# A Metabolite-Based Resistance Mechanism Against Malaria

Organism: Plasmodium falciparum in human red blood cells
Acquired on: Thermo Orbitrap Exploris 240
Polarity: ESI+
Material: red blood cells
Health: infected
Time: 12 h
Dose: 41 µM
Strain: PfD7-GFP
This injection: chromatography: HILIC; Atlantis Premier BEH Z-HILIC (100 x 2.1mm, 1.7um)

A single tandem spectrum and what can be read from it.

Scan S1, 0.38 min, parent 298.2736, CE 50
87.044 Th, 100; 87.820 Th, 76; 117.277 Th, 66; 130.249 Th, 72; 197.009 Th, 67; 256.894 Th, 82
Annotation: Tentative composition C18H36NO2+. Much of the strong signal is not assigned to this ion. The spectrum may be mixed.
